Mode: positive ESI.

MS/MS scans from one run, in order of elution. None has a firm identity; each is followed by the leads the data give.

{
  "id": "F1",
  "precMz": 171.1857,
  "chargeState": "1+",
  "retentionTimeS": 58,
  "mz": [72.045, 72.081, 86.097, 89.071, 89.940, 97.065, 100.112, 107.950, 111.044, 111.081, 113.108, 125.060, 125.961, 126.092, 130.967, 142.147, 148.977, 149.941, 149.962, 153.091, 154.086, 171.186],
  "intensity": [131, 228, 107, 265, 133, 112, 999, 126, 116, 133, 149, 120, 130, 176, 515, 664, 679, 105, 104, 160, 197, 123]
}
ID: C10H23N2+; most likely C10H22N2 as [M+H]+. No structure assigned. Much of the strong signal is not assigned to this ion.

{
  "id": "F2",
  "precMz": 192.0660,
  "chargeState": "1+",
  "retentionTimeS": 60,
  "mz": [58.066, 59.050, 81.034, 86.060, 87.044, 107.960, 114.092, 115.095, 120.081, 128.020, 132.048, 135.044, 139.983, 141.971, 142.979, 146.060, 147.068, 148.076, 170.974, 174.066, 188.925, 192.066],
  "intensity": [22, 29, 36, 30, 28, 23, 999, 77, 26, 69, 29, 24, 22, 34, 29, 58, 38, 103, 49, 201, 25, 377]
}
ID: Ion formula C10H10NO3+; adduct and structure open. A better scan would help confirm this. Much of the strong signal is not assigned to this ion.

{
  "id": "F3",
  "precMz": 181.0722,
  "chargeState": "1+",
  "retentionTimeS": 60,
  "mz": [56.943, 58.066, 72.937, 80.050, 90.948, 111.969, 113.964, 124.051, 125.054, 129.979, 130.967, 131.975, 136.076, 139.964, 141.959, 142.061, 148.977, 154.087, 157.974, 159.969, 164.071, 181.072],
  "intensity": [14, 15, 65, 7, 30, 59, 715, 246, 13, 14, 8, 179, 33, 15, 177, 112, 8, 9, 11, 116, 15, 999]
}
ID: Ion formula C7H9N4O2+; adduct and structure open.

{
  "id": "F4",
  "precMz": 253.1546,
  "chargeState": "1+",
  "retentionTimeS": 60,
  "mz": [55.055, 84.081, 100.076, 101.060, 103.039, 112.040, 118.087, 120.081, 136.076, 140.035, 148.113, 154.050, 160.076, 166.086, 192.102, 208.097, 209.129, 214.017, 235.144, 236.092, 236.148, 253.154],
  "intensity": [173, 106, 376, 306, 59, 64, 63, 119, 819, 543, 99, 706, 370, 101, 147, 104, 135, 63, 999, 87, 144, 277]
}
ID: Ion formula probably C13H21N2O3+. The call may need more than this one scan.
Possible structures for C13H17NO3 [M+NH4]+ (probability): Phe-C4:0, CCCC(=O)NC(Cc1ccccc1)C(=O)O 0.41 | something else 0.59
Peak formulas, by exact mass: 55.055: C4H7+ (C9H14N2O3 lost) | 84.081: C5H10N+ (C8H11NO3 lost) | 100.076: C5H10NO+ (C8H11NO2 lost) | 101.060: C5H9O2+ (C8H12N2O lost) | 103.039: C4H7O3+ (C9H14N2 lost) | 112.040: C5H6NO2+ (C8H15NO lost) | 118.087: C5H12NO2+ (C8H9NO lost) | 120.081: C8H10N+ (C5H11NO3 lost) | 136.076: C8H10NO+ (C5H11NO2 lost) | 140.035: C6H6NO3+ (C7H15N lost) | 148.113: C10H14N+ (C3H7NO3 lost) | 154.050: C7H8NO3+ (C6H13N lost) | 160.076: C10H10NO+ (C3H11NO2 lost) | 166.086: C9H12NO2+ (C4H9NO lost) | 192.102: C11H14NO2+ (C2H7NO lost) | 208.097: C11H14NO3+ (C2H7N lost) | 209.129: C11H17N2O2+ (C2H4O lost) | 235.144: C13H19N2O2+ (H2O lost) | 253.154: precursor

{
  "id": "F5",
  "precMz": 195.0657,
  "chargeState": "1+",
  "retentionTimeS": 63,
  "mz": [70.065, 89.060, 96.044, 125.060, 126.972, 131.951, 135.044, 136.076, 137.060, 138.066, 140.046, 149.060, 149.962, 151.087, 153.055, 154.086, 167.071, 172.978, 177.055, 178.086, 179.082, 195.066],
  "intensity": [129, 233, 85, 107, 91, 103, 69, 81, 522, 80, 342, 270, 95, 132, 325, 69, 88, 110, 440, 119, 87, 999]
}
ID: Precursor loses H2O to 177.055, CO to 167.071, C2H2O to 153.055, CH2O2 to 149.060. Fragments with one fitting formula: 167.071 C9H11O3+, 153.055 C8H9O3+, 140.046 C5H6N3O2+, 138.066 C6H8N3O+, 137.060 C8H9O2+, 125.060 C7H9O2+, 89.060 C4H9O2+. Often a marker: 89.060 (polyethylene glycol unit); isomers are possible. No formula scored well. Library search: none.

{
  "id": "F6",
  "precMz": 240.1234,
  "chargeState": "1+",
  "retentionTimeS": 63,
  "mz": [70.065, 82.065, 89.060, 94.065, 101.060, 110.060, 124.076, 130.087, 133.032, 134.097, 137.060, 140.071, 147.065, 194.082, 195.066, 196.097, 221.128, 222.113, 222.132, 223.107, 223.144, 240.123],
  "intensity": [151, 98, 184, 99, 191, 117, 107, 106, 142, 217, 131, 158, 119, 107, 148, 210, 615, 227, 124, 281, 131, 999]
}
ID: C12H18NO4+; most likely C12H17NO4 as [M+H]+. No structure assigned. A better scan would help confirm this.
Peak formulas, by exact mass: 70.065: C4H8N+ (C8H10O4 lost) | 82.065: C5H8N+ (C7H10O4 lost) | 89.060: C4H9O2+ (C8H9NO2 lost) | 94.065: C6H8N+ (C6H10O4 lost) | 101.060: C5H9O2+ (C7H9NO2 lost) | 110.060: C6H8NO+ (C6H10O3 lost) | 124.076: C7H10NO+ (C5H8O3 lost) | 130.087: C6H12NO2+ (C6H6O2 lost) | 134.097: C9H12N+ (C3H6O4 lost) | 137.060: C8H9O2+ (C4H9NO2 lost) | 140.071: C7H10NO2+ (C5H8O2 lost) | 147.065: C6H11O4+ (C6H7N lost) | 194.082: C10H12NO3+ (C2H6O lost) | 195.066: C10H11O4+ (C2H7N lost) | 196.097: C10H14NO3+ (C2H4O lost) | 222.113: C12H16NO3+ (H2O lost) | 240.123: precursor

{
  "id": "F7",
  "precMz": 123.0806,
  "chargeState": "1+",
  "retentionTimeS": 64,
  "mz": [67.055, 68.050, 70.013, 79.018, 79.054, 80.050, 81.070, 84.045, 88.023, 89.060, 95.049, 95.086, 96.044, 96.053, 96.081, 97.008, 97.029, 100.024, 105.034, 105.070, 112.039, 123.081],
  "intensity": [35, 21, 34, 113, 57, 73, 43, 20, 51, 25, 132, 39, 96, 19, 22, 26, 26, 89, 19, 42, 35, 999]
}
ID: C8H11O+; most likely C8H10O as [M+H]+. No structure assigned.

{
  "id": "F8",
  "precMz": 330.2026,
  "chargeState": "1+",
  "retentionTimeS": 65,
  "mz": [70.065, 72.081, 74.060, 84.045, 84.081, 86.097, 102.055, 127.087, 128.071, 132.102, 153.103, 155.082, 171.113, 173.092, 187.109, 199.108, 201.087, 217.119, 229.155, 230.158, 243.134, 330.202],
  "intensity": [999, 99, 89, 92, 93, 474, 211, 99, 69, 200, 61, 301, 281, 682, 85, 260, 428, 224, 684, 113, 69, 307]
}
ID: C15H28N3O5+; most likely C15H27N3O5 as [M+H]+. No structure assigned.
Possible structures for C15H27N3O5 [M+H]+ (probability): Thr-Pro-Ile, CCC(C)C(NC(=O)C1CCCN1C(=O)C(N)C(C)O)C(=O)O 0.27 | Thr-Pro-Leu, CC(C)CC(NC(=O)C1CCCN1C(=O)C(N)C(C)O)C(=O)O 0.15 | something else 0.58
Peak formulas, by exact mass: 70.065: C4H8N+ | 72.081: C4H10N+ | 74.060: C3H8NO+ | 84.045: C4H6NO+ | 84.081: C5H10N+ | 86.097: C5H12N+ | 102.055: C4H8NO2+ | 127.087: C6H11N2O+ | 128.071: C6H10NO2+ | 132.102: C6H14NO2+ (C9H14N2O3 lost) | 153.103: C8H13N2O+ (C7H15NO4 lost) | 155.082: C7H11N2O2+ (C8H17NO3 lost) | 171.113: C8H15N2O2+ (C7H13NO3 lost) | 173.092: C7H13N2O3+ (C8H15NO2 lost) | 187.109: C8H15N2O3+ (C7H13NO2 lost) | 199.108: C9H15N2O3+ (C6H13NO2 lost) | 201.087: C8H13N2O4+ (C7H15NO lost) | 217.119: C9H17N2O4+ (C6H11NO lost) | 229.155: C11H21N2O3+ (C4H7NO2 lost) | 243.134: C11H19N2O4+ (C4H9NO lost) | 330.202: precursor

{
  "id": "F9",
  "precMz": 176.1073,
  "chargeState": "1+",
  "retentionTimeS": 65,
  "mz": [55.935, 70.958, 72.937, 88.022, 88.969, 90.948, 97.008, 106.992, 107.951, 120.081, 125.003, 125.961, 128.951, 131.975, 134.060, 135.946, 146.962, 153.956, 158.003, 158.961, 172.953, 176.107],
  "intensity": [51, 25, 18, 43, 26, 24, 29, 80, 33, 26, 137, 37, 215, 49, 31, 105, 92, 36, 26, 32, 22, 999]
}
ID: Precursor loses C3H6 to 134.060. Fragments with one fitting formula: 120.081 C8H10N+. No formula scored well. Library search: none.

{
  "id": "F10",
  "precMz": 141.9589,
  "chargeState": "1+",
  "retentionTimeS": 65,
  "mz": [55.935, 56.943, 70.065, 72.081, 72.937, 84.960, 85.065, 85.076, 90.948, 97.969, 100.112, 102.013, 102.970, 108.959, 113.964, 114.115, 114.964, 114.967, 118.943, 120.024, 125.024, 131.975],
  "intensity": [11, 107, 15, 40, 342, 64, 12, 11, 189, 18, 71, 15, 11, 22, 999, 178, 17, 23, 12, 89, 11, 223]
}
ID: Likely inorganic or metal-containing ion.

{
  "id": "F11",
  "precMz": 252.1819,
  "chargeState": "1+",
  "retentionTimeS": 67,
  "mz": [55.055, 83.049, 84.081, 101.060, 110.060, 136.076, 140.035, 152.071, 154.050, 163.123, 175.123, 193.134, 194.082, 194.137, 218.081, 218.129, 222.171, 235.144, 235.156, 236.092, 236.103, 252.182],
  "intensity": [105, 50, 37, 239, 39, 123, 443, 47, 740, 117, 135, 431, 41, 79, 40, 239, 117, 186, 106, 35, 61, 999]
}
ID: Ion formula probably C12H22N5O+.

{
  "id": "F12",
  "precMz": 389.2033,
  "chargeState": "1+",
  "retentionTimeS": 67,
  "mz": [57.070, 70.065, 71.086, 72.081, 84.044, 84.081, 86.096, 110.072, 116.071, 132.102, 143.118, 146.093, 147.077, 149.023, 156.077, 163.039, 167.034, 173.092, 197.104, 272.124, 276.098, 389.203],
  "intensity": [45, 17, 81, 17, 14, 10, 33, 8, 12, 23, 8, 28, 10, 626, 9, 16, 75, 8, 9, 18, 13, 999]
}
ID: C16H29N4O7+; most likely C16H28N4O7 as [M+H]+. No structure assigned. A better scan would help confirm this.
Peak formulas, by exact mass: 57.070: C4H9+ | 71.086: C5H11+ | 86.096: C5H12N+ | 146.093: C5H12N3O2+ | 149.023: C8H5O3+ | 167.034: C8H7O4+ | 389.203: precursor

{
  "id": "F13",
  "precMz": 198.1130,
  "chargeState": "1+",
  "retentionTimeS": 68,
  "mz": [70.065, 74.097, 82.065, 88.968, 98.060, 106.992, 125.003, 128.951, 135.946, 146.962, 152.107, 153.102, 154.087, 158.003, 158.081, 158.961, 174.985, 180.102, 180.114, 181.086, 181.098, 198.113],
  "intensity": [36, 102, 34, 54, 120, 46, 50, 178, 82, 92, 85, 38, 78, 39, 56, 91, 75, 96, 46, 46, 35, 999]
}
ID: Ion formula probably C10H16NO3+.
Peak formulas, by exact mass: 70.065: C4H8N+ (C6H8O3 lost) | 74.097: C4H12N+ (C6H4O3 lost) | 82.065: C5H8N+ (C5H8O3 lost) | 98.060: C5H8NO+ (C5H8O2 lost) | 152.107: C9H14NO+ (CH2O2 lost) | 154.087: C8H12NO2+ (C2H4O lost) | 158.081: C7H12NO3+ (C3H4 lost) | 180.102: C10H14NO2+ (H2O lost) | 181.086: C10H13O3+ (NH3 lost) | 198.113: precursor

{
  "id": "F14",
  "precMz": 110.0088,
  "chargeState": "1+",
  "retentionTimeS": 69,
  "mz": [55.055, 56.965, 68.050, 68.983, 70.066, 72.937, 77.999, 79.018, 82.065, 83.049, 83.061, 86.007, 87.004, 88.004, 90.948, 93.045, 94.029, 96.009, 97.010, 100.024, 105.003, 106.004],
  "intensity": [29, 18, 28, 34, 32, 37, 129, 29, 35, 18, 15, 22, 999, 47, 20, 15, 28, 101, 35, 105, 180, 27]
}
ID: Likely magnesium adduct ion: MgC3H4NO2+.

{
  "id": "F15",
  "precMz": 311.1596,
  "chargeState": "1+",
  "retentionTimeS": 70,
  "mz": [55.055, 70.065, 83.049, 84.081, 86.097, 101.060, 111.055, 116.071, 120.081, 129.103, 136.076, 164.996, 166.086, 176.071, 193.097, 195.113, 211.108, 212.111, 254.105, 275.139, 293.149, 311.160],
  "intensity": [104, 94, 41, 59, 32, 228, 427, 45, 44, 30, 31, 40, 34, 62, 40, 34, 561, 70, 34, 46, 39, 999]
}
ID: Ion formula probably C15H23N2O5+. Possibly formed in the source.
Peak formulas, by exact mass: 55.055: C4H7+ | 70.065: C4H8N+ | 83.049: C5H7O+ | 84.081: C5H10N+ | 86.097: C5H12N+ | 101.060: C5H9O2+ | 111.055: C5H7N2O+ | 116.071: C5H10NO2+ (C10H13NO3 lost) | 120.081: C8H10N+ (C7H13NO5 lost) | 129.103: C6H13N2O+ (C9H10O4 lost) | 136.076: C8H10NO+ (C7H13NO4 lost) | 166.086: C9H12NO2+ (C6H11NO3 lost) | 176.071: C10H10NO2+ (C5H13NO3 lost) | 193.097: C10H13N2O2+ (C5H10O3 lost) | 195.113: C10H15N2O2+ (C5H8O3 lost) | 211.108: C10H15N2O3+ (C5H8O2 lost) | 275.139: C15H19N2O3+ (2 H2O lost) | 293.149: C15H21N2O4+ (H2O lost) | 311.160: precursor
